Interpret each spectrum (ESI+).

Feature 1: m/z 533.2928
- large (> 25 %): 129.1022 [C6H13N2O+]
- medium (5–25 %): 84.0809 [C5H10N+] / 141.0656 [C6H9N2O2+] / 198.1236 [C9H16N3O2+] / 216.1344 [C9H18N3O3+] / 260.1966 [C12H26N3O3+] / 347.2292 [C15H31N4O5+] / 533.2943 [precursor]
- small (≤ 5 %): 70.0655 / 187.0714
Call: Ion C22H41N6O9+, likely [M+H]+ of C22H40N6O9; structure open. This scan alone may not settle the call. Estimated probability 0.89. Retention 29 s.
Possible structures for C22H40N6O9 [M+H]+ (probability): 12% CC(C)CC(NC(=O)C(CO)NC(=O)C(C)N)C(=O)NC(CC(=O)O)C(=O)NC(CCCCN)C(=O)O (in silico); 88% not listed

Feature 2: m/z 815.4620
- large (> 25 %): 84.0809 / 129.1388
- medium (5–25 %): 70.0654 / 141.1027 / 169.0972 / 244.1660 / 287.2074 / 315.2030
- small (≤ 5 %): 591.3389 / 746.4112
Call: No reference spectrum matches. Formula: undetermined. Small ions: 169.0972 C8H13N2O2+, 141.1027 C7H13N2O+, 129.1388 C7H17N2+, 84.0809 C5H10N+, 70.0654 C4H8N+. Retention 34 s.

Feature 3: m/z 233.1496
- large (> 25 %): 74.0603 [C3H8NO+] / 86.0966 [C5H12N+] / 132.1019 [C6H14NO2+]
- medium (5–25 %): 56.0500 [C3H6N+] / 187.1442 [C9H19N2O2+ (loss of CH2O2)] / 215.1391 [C10H19N2O3+ (loss of H2O)] / 233.1499 [precursor]
- small (≤ 5 %): 70.0655 / 72.0812 [C4H10N+] / 101.0708 [C4H9N2O+]
Call: Ion C10H21N2O4+, likely [M+H]+ of C10H20N2O4; structure open. Likely class: Carboxylic acids and derivatives. Estimated probability 0.99. Retention 32 s.
Possible structures for C10H20N2O4 [M+H]+ (probability): 30% Threonylleucine, CC(C)CC(NC(=O)C(N)C(C)O)C(=O)O; 10% Thr-Ile, CCC(C)C(NC(=O)C(N)C(C)O)C(=O)O; 60% not listed

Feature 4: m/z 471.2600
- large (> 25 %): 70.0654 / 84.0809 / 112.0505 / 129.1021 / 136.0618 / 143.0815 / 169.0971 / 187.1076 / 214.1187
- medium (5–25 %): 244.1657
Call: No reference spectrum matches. Formula: undetermined. Small ions: 169.0971 C8H13N2O2+, 143.0815 C6H11N2O2+, 136.0618 C5H6N5+, 129.1021 C6H13N2O+, 112.0505 C4H6N3O+, 84.0809 C5H10N+, 70.0654 C4H8N+. Retention 26 s.

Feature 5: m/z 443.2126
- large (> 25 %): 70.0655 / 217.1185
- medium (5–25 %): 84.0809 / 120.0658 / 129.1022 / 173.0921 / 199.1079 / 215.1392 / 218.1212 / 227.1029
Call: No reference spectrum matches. Formula: undetermined. Small ions: 173.0921 C7H13N2O3+, 129.1022 C6H13N2O+, 120.0658 C4H10NO3+, 84.0809 C5H10N+, 70.0655 C4H8N+. Retention 30 s.

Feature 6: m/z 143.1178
- large (> 25 %): 86.0965 [C5H12N+ (loss of C2H3NO)]
- medium (5–25 %): 72.0811 [C4H10N+ (loss of C3H5NO)] / 84.0445 [C4H6NO+ (loss of C3H9N)] / 84.9598 / 103.0542 / 120.0236
- small (≤ 5 %): 69.0702 / 75.0555 / 87.0998 / 143.1179 [precursor]
Call: Ion C7H15N2O+, likely [M+H]+ of C7H14N2O; structure open. Likely class: Carboxylic acids and derivatives. Estimated probability 0.89. Retention 31 s.

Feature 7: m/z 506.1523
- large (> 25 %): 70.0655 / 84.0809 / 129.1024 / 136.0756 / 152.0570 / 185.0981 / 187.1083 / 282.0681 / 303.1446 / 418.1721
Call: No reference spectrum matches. Formula candidates: C22H28N5O5S2+ 0.09. Small ions: 136.0756 C8H10NO+, 129.1024 C6H13N2O+, 84.0809 C5H10N+, 70.0655 C4H8N+. Retention 28 s.

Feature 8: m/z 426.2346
- large (> 25 %): 70.0654 [C4H8N+] / 84.0808 [C5H10N+] / 141.1021 [C7H13N2O+] / 169.0973 [C8H13N2O2+] / 187.1077 [C8H15N2O3+]
- medium (5–25 %): 129.1023 [C6H13N2O+] / 136.0619 [C5H6N5+] / 240.1340 [C11H18N3O3+] / 284.1608 [C13H22N3O4+] / 327.1272
Call: Tentative composition C19H32N5O6+. Estimated probability 0.51. Retention 28 s.

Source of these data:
Organism or sample type: Mus musculus
MS platform: Q Exactive
Preparation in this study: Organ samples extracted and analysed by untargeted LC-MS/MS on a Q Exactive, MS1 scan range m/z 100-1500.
Run details: material: spleen; sex: female
Project: ABX 3D Mouse Plates 22-28
MassIVE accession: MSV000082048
